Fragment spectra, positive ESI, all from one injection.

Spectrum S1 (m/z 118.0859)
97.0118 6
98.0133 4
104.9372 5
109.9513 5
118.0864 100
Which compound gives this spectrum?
Best ion formula, uncertain: C5H12NO2+. Retention time: 549 s.

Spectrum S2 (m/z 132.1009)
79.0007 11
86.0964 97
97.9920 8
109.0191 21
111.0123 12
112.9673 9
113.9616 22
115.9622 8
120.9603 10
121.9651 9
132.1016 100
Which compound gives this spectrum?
Ion C6H14NO2+, likely [M+H]+ of C6H13NO2; structure open. Retention time: 549 s.
Annotated peaks: 132.1016 C6H14NO2+ (precursor); 86.0964 C5H12N+ loss of CH2O2
Candidates for C6H13NO2 [M+H]+, with the chance of each: 13% Leucine, CC(C)CC(N)C(=O)O; 5% Isoleucine, CCC(C)C(N)C(=O)O; 82% something else

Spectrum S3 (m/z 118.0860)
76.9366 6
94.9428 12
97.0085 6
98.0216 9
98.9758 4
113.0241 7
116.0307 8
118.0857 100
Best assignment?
Best ion formula, uncertain: C5H12NO2+. Retention time: 550 s.

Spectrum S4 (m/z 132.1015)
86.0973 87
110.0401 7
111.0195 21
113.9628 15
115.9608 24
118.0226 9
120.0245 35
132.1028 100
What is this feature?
Ion C6H14NO2+, likely [M+H]+ of C6H13NO2; structure open. Retention time: 550 s.

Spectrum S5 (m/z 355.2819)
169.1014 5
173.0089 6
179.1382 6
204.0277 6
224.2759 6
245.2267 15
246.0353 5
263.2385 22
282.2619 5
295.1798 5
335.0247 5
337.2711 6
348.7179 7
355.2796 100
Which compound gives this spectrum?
Mass differences fit H2O to 337.2711. No formula scored well. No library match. Retention time: 551 s.

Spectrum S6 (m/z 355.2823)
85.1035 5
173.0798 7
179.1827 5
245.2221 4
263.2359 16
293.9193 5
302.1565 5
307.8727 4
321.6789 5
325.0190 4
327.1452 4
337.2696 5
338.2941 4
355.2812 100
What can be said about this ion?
Composition C21H39O4+; not identified further. A better scan would help confirm this. Retention time: 552 s.

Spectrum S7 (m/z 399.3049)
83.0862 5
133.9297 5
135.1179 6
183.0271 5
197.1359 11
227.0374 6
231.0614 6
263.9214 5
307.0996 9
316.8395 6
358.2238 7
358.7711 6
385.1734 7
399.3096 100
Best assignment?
Fragments with one fitting formula: 135.1179 C10H15+, 83.0862 C6H11+. No formula scored well. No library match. Retention time: 553 s.

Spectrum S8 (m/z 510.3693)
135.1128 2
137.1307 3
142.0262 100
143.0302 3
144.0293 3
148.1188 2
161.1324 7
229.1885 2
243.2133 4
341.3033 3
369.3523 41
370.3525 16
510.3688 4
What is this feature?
Likely CC(C)CCCC(C)C1CCC2C3CC=C4CC(OP(=O)(O)OCCN)CCC4(C)C3CCC12C or a close isomer (C29H52NO4P, [M+H]+). Class: Steroids and steroid derivatives. Retention time: 556 s.
Annotated peaks: 510.3688 C29H53NO4P+ (precursor); 369.3523 C27H45+; 161.1324 C12H17+; 142.0262 C2H9NO4P+
Candidates for C29H52NO4P [M+H]+, with the chance of each: 35% CC(C)CCCC(C)C1CCC2C3CC=C4CC(OP(=O)(O)OCCN)CCC4(C)C3CCC12C; 65% something else

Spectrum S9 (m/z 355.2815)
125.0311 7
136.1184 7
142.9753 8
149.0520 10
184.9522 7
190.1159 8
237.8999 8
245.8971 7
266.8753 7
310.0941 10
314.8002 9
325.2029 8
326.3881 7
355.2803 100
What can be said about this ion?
Best ion formula, uncertain: C21H39O4+. A better scan would help confirm this. Retention time: 561 s.

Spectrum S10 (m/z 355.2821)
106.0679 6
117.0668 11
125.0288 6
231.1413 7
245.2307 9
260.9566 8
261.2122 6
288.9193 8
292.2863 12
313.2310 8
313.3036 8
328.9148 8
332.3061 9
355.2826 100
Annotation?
Best ion formula, uncertain: C21H39O4+. A better scan would help confirm this. Retention time: 562 s.

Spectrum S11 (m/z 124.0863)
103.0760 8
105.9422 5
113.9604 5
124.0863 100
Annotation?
Best ion formula, uncertain: C6H10N3+. Retention time: 563 s.

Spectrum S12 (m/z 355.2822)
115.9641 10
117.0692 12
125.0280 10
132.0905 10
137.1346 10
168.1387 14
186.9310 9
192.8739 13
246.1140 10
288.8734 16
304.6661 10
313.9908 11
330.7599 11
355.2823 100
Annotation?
Best ion formula, uncertain: C21H39O4+. A better scan would help confirm this. Retention time: 563 s.

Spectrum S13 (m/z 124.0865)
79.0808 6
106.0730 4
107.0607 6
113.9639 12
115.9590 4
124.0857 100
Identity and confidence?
Best ion formula, uncertain: C6H10N3+. A better scan would help confirm this. Retention time: 566 s.

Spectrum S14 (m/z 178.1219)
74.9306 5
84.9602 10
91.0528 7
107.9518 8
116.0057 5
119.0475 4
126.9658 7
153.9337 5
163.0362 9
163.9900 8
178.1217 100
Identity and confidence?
Best ion formula, uncertain: C11H16NO+. A better scan would help confirm this. Retention time: 566 s.

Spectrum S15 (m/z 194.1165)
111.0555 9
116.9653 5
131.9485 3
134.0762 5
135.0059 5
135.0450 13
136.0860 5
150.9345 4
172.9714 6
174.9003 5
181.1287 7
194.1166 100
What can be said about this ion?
Composition C11H16NO2+; not identified further. A better scan would help confirm this. Retention time: 567 s.

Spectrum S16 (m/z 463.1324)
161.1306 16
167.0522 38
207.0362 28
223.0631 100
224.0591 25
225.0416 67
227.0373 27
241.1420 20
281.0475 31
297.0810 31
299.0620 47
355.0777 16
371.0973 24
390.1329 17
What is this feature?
No formula scored well. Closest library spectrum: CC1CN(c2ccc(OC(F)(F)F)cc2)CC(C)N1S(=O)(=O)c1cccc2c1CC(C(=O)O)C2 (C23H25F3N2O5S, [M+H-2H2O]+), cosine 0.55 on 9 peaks; too weak to name it. Retention time: 567 s.

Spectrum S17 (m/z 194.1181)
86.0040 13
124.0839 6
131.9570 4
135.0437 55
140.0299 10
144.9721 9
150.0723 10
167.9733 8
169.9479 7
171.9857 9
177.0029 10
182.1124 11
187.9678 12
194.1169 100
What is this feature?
Best ion formula, uncertain: C11H16NO2+. Retention time: 570 s.

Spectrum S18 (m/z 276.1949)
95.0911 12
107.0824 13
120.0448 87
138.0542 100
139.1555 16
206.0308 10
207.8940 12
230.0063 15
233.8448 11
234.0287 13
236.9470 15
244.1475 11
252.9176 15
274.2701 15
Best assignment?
Ion C17H26NO2+, likely [M+H]+ of C17H25NO2; structure open. Retention time: 573 s.
Annotated peaks: 138.0542 C7H8NO2+; 120.0448 C7H6NO+
Candidates for C17H25NO2 [M+H]+, with the chance of each: 33% Menthyl anthranilate, CC1CCC(C(C)C)C(OC(=O)c2ccccc2N)C1; 4% Citronellyl anthranilate, CC(C)=CCCC(C)CCOC(=O)c1ccccc1N; 63% something else

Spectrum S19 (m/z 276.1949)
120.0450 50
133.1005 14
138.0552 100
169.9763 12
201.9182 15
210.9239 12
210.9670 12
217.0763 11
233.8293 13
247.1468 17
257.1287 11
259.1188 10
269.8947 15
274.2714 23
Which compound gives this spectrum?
Ion C17H26NO2+, likely [M+H]+ of C17H25NO2; structure open. Retention time: 575 s.
Annotated peaks: 138.0552 C7H8NO2+; 133.1005 C10H13+; 120.0450 C7H6NO+
Candidates for C17H25NO2 [M+H]+, with the chance of each: 36% Menthyl anthranilate, CC1CCC(C(C)C)C(OC(=O)c2ccccc2N)C1; 5% Citronellyl anthranilate, CC(C)=CCCC(C)CCOC(=O)c1ccccc1N; 59% something else

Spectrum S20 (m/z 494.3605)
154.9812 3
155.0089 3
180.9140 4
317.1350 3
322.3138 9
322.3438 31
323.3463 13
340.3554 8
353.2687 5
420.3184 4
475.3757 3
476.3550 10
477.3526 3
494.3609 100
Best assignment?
Tentatively the lipid LPE O-20:1 (C25H52NO6P, [M+H]+). Retention time: 577 s.

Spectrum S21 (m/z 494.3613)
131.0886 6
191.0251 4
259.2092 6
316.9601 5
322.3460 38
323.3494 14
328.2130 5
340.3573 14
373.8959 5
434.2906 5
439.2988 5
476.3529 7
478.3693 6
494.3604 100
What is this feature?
Best ion formula, uncertain: C25H53NO6P+. Retention time: 578 s.

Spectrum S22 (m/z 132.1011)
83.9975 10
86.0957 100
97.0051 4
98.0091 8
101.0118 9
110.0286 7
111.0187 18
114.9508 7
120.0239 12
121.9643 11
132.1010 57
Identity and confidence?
Ion C6H14NO2+, likely [M+H]+ of C6H13NO2; structure open. Class: Carboxylic acids and derivatives. A better scan would help confirm this. Retention time: 582 s.
Annotated peaks: 132.1010 C6H14NO2+ (precursor); 86.0957 C5H12N+ loss of CH2O2
Candidates for C6H13NO2 [M+H]+, with the chance of each: 16% Leucine, CC(C)CC(N)C(=O)O; 3% Isoleucine, CCC(C)C(N)C(=O)O; 81% something else

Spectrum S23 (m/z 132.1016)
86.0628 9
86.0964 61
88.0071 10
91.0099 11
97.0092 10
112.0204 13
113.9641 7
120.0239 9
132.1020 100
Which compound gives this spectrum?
Composition C6H14NO2+; not identified further. A better scan would help confirm this. Retention time: 583 s.

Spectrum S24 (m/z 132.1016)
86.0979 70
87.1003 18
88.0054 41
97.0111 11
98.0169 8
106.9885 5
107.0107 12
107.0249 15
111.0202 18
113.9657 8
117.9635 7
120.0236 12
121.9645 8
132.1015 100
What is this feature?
Ion C6H14NO2+, likely [M+H]+ of C6H13NO2; structure open. Retention time: 584 s.

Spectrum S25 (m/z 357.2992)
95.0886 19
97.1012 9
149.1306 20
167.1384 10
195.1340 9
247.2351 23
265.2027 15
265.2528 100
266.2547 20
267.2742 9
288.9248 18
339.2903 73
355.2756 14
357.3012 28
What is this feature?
Ion C21H41O4+, likely [M+H]+ of C21H40O4; structure open. Retention time: 585 s.
Annotated peaks: 357.3012 C21H41O4+ (precursor); 339.2903 C21H39O3+ loss of H2O; 265.2528 C18H33O+ loss of C3H8O3; 97.1012 C7H13+

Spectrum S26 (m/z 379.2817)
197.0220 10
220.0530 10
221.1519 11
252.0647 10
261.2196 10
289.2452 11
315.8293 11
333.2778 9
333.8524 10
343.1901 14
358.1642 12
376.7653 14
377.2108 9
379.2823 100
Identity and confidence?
Composition C21H40NaO4+; not identified further. This ion alone may not settle the call. Retention time: 586 s.

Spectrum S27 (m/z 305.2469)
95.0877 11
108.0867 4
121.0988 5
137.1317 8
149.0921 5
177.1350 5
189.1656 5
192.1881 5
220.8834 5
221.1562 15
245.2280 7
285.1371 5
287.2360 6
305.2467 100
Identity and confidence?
Best ion formula, uncertain: C20H33O2+. Retention time: 587 s.

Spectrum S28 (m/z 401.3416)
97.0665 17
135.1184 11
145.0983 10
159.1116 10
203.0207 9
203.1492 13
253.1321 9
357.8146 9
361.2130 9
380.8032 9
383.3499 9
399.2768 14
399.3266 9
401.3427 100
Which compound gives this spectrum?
Best ion formula, uncertain: C27H45O2+. Retention time: 594 s.

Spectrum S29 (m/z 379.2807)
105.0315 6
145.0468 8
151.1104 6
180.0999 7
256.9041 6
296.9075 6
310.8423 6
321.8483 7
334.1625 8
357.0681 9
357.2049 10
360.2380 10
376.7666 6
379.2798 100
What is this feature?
Composition C21H40NaO4+; not identified further. This ion alone may not settle the call. Retention time: 594 s.

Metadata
Source: Mus musculus
Instrument: maXis
Preparation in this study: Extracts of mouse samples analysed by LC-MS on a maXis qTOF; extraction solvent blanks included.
Model: MUP-uPA
Genotype: wild type
Data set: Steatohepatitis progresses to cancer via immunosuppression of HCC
Keywords: HCC, NAFLD, NASH
